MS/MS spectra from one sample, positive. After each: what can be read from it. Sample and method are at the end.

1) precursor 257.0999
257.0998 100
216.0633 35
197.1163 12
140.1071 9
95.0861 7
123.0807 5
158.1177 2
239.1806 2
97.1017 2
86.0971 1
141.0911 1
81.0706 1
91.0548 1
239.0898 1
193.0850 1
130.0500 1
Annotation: Low-mass fragments fit 97.1017 C7H13+, 95.0861 C7H11+. No confident formula. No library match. It comes off at 3.1 min.

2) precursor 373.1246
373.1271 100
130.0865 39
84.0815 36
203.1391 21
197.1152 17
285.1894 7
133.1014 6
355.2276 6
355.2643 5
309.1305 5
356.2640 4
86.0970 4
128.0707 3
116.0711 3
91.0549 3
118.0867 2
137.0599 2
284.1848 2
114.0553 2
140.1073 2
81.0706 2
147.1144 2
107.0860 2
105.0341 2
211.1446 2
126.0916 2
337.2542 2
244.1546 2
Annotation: Low-mass fragments fit 140.1073 C8H14NO+, 133.1014 C10H13+, 130.0865 C6H12NO2+, 128.0707 C6H10NO2+, 126.0916 C7H12NO+, 118.0867 C5H12NO2+, 116.0711 C5H10NO2+, 114.0553 C5H8NO2+, 107.0860 C8H11+, 91.0549 C7H7+, 86.0970 C5H12N+, 84.0815 C5H10N+, 81.0706 C6H9+. Often a marker: 84.0815 (lysine or pipecolate immonium); isomers are possible. Formula candidates: C15H21N2O9+ 0.47. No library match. It comes off at 3.1 min.

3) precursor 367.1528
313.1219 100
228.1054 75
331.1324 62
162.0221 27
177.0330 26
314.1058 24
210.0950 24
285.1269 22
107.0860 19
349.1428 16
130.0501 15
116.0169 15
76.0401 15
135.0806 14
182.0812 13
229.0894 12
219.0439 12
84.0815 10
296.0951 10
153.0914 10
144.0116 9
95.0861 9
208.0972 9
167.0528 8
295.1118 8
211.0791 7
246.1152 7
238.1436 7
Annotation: Neutral losses: H2O to 349.1428, 2 H2O to 331.1324, 3 H2O to 313.1219. Low-mass fragments fit 135.0806 C9H11O+, 130.0501 C5H8NO3+, 107.0860 C8H11+, 95.0861 C7H11+, 84.0815 C5H10N+, 76.0401 C2H6NO2+. Formula candidates: C14H27N2O7S+ 0.48. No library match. It comes off at 3.2 min.

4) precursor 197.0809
151.0392 100 C8H7O3+
179.0704 37 C10H11O3+
125.0600 30 C7H9O2+
197.0807 15 C10H13O4+ (precursor)
151.0749 6 C9H11O2+
137.0599 5 C8H9O2+
91.0548 3
Annotation: [M+H]+ of C10H12O4; best candidate, uncertain: beta-Hydroxypropiovanillone, COc1cc(C(=O)CCO)ccc1O. Confidence 0.59. It comes off at 3.0 min.
Structure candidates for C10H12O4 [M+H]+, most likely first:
- beta-Hydroxypropiovanillone, COc1cc(C(=O)CCO)ccc1O: 0.59
- 3-hydroxy-1-(3-hydroxy-4-methoxyphenyl)propan-1-one, COc1ccc(C(=O)CCO)cc1O: 0.03
- not listed: 0.38

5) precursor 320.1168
122.0274 100 C3H8NO2S+
199.0966 79 C10H15O4+
163.0755 78 C10H11O2+
320.1158 63 C13H22NO6S+ (precursor)
135.0807 58 C9H11O+
181.0861 55 C10H13O3+
120.0117 34 C3H6NO2S+
121.0651 33 C8H9O+
284.0954 27 C13H18NO4S+
278.1327 24
93.0705 23 C7H9+
256.1003 23 C12H18NO3S+
302.1057 21 C13H20NO5S+
130.0501 16 C5H8NO3+
242.0845 15 C11H16NO3S+
88.0399 14 C3H6NO2+
303.1276 14
117.0702 14 C9H9+
274.1112 13 C12H20NO4S+
107.0860 13 C8H11+
76.0223 12 C2H6NS+
107.0496 12 C7H7O+
238.0897 12 C12H16NO2S+
153.0911 10 C9H13O2+
139.1119 10 C9H15O+
260.1260 10
164.0379 9 C5H10NO3S+
145.0649 9 C10H9O+
Annotation: C13H22NO6S+; most likely C13H21NO6S as [M+H]+. No structure assigned. Confidence 0.84. It comes off at 3.0 min.
Structure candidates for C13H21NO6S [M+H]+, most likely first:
- NC(CSC(C=CCCCCC(=O)O)CC(=O)O)C(=O)O (in silico): 0.19
- not listed: 0.81

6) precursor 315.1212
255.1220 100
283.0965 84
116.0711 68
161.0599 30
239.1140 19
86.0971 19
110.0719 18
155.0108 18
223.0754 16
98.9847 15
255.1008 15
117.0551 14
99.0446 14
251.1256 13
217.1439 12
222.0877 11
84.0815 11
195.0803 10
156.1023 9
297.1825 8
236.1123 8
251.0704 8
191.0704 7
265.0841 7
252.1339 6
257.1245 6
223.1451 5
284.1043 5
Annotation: Neutral losses: CH4O to 283.0965, C2H4O2 to 255.1008, H3PO4 to 217.1439. Low-mass fragments fit 156.1023 C8H14NO2+, 117.0551 C5H9O3+, 116.0711 C5H10NO2+, 110.0719 C5H8N3+, 99.0446 C5H7O2+, 86.0971 C5H12N+, 84.0815 C5H10N+. Often a marker: 110.0719 (histidine immonium), 86.0971 (leucine or isoleucine immonium); isomers are possible. No confident formula. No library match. It comes off at 3.1 min.

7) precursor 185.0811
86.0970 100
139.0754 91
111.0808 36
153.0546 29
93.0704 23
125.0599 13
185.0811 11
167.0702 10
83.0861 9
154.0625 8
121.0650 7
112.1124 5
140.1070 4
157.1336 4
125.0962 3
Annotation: Neutral losses: CH4O to 153.0546, CH2O2 to 139.0754, C2H4O2 to 125.0599, C2H2O3 to 111.0808. Low-mass fragments fit 153.0546 C8H9O3+, 125.0599 C7H9O2+, 121.0650 C8H9O+, 111.0808 C7H11O+, 93.0704 C7H9+, 83.0861 C6H11+. No confident formula. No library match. It comes off at 3.0 min.

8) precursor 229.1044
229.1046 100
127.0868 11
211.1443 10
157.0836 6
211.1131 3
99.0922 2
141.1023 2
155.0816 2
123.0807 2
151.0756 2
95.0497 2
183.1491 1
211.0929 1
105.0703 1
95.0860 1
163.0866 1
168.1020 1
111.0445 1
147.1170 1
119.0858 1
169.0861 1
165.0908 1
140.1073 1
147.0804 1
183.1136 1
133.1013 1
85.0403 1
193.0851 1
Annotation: Ion formula C9H18NaO5+; adduct and structure open. This ion alone may not settle the call. It comes off at 3.0 min.

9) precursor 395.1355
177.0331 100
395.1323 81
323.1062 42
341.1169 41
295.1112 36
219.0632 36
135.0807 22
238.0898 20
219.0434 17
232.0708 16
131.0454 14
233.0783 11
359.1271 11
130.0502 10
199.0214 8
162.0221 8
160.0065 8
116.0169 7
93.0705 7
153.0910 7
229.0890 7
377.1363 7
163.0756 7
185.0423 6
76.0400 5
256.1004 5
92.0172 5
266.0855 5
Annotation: Low-mass fragments fit 135.0807 C9H11O+, 130.0502 C5H8NO3+, 93.0705 C7H9+, 76.0400 C2H6NO2+. No confident formula. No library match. It comes off at 3.0 min.

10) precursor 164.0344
164.0343 100 C8H6NO3+ (precursor)
80.0502 65 C5H6N+
136.0395 41 C7H6NO2+
132.0527 11
122.0274 10
108.0449 9 C6H6NO+
104.0580 4
76.0222 4
111.0445 3
136.0753 2
Annotation: Tentative composition C8H6NO3+. The call may need more than this one scan. Confidence 0.84. It comes off at 3.0 min.
Structure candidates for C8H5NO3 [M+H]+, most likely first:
- O=c1[nH]c2ccccc2oc1=O: 0.11
- O=C1Oc2ccccc2C1=NO (in silico): 0.03
- not listed: 0.86

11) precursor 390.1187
203.9940 100
161.0599 85 C10H9O2+
148.0040 80
265.1048 67 C12H18NaO5+
193.0862 48 C11H13O3+
174.0197 41
209.1150 23 C10H18NaO3+
133.0650 21 C9H9O+
390.1178 20 C14H25NNaO8S+ (precursor)
228.0949 18
344.1139 14 C13H23NNaO6S+
155.0705 12 C8H11O3+
105.0704 12 C8H9+
156.0742 10
227.0911 9 C11H15O5+
372.1091 8 C14H23NNaO7S+
179.0703 6 C10H11O3+
181.0495 6 C9H9O4+
84.0814 5 C5H10N+
182.0536 5
85.0291 4 C4H5O2+
160.0040 4
105.0340 4 C7H5O+
346.1061 4
197.0808 4
326.1039 3
Annotation: C14H25NNaO8S+; most likely C14H25NO8S as [M+Na]+. No structure assigned. This ion alone may not settle the call. Confidence 0.82. It comes off at 3.2 min.

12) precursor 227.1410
86.0971 100 C5H12N+
227.1395 83 C11H19N2O3+ (precursor)
114.0554 17 C5H8NO2+
167.0704 16 C9H11O3+
114.0917 11 C6H12NO+
86.0607 11 C4H8NO+
181.1341 9 C10H17N2O+
191.1067 8
154.1228 6 C9H16NO+
111.0445 6 C6H7O2+
145.1013 5
149.0963 5 C10H13O+
163.1119 5
177.0548 5
209.1174 5
181.0497 4
81.0706 4
79.0549 4
93.0704 4
95.0498 3
Annotation: C11H19N2O3+; most likely C11H18N2O3 as [M+H]+. No structure assigned. Confidence 0.75. It comes off at 3.3 min.

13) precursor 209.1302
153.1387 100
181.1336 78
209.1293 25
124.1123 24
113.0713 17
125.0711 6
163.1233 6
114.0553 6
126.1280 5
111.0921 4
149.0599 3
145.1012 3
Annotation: Low-mass fragments fit 163.1233 C10H15N2+, 153.1387 C9H17N2+, 125.0711 C6H9N2O+, 124.1123 C8H14N+, 114.0553 C5H8NO2+, 113.0713 C5H9N2O+. No confident formula. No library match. It comes off at 3.3 min.

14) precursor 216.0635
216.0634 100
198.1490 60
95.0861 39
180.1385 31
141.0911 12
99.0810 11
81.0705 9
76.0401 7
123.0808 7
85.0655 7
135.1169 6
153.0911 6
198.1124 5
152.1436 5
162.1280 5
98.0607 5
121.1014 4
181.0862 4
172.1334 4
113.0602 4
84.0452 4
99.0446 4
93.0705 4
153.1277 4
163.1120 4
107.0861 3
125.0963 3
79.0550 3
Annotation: Ion formula C10H11NNaO3+; adduct and structure open. This ion alone may not settle the call. It comes off at 3.0 min.

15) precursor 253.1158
253.1177 100 C10H18N2NaO4+ (precursor)
193.0840 19 C9H14NaO3+
235.1305 9
210.1105 8 C9H17NNaO3+
217.1221 8
81.0706 7 C6H9+
127.0505 7 C5H7N2O2+
193.1784 6
175.1120 6
189.1274 5
109.0653 5 C7H9O+
193.1216 5
79.0550 5 C6H7+
105.0705 5 C8H9+
123.0808 5 C8H11O+
207.1521 5
93.0705 5 C7H9+
91.0548 4 C7H7+
171.1169 4
157.1013 4
97.0653 4 C6H9O+
161.0963 4
121.0652 4 C8H9O+
135.0807 4 C9H11O+
151.0758 4 C9H11O2+
119.0860 4 C9H11+
107.0860 3 C8H11+
81.0454 3 C4H5N2+
Annotation: [M+Na]+ of C10H18N2O4; best candidate, uncertain: N,N'-Diacetyl-lysine, CC(=O)NCCCCC(NC(C)=O)C(=O)O. The call may need more than this one scan. Confidence 0.50. It comes off at 3.3 min.
Structure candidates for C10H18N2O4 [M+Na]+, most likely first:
- N,N'-Diacetyl-lysine, CC(=O)NCCCCC(NC(C)=O)C(=O)O: 0.50
- not listed: 0.50

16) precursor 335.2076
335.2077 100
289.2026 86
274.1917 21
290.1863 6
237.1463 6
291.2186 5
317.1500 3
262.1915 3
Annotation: Neutral losses: CH2O2 to 289.2026. Formula candidates: C17H27N4O3+ 0.75; C16H31O7+ 0.20. The first would be C17H26N4O3 as [M+H]+. Under C17H27N4O3+: assigned ions: 291.2186 C16H27N4O+, 290.1863 C16H24N3O2+, 289.2026 C16H25N4O+, 274.1917 C16H24N3O+. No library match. It comes off at 3.3 min.

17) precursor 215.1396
215.1394 100 C10H19N2O3+ (precursor)
155.1068 79 C9H15O2+
95.0861 16 C7H11+
85.0403 13 C3H5N2O+
154.1228 10 C9H16NO+
109.1016 9 C8H13+
137.0963 6 C9H13O+
93.0704 3
119.0859 2
Annotation: Tentative composition C10H19N2O3+. Confidence 0.83. It comes off at 3.2 min.

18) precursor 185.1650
86.0970 100 C5H12N+
185.1649 40 C10H21N2O+ (precursor)
153.0547 38
139.0756 36
85.0403 20 C3H5N2O+
125.0599 18
111.0808 13 C7H11O+
154.0625 11
93.0704 11 C7H9+
121.0651 6
167.0703 5
83.0862 4 C6H11+
107.0860 4
125.0962 3
167.1068 3
Annotation: Tentative composition C10H21N2O+. Confidence 0.85. It comes off at 3.0 min.

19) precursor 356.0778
356.0778 100 C13H19NNaO7S+ (precursor)
312.0878 51 C12H19NNaO5S+
184.0041 19
131.1070 11 C7H15O2+
195.0632 9 C8H12NaO4+
152.0320 7 C5H7NNaO3+
114.0667 6
227.0354 4 C8H12NaO4S+
180.1386 4 C11H18NO+
224.0723 3 C9H15NNaO2S+
338.1998 3
177.0545 3 C10H9O3+
320.1865 3
270.0769 2 C10H17NNaO4S+
140.0143 2
186.0196 2
84.0814 2 C5H10N+
110.0717 2
131.0685 2
95.0860 2
113.0966 2
193.0477 2
Annotation: C13H19NNaO7S+; most likely C13H19NO7S as [M+Na]+. No structure assigned. This ion alone may not settle the call. Confidence 0.88. It comes off at 3.1 min.

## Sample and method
Organism: Mus musculus
Instrument: Q Exactive
Preparation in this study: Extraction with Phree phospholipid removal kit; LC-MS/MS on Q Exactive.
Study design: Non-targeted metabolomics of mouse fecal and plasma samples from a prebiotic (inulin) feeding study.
Extract: Phree phospholipid removal kit
Treatment: inulin prebiotic
Study: Plasma and Fecal Samples
Keywords: metabolomics, plasma
MassIVE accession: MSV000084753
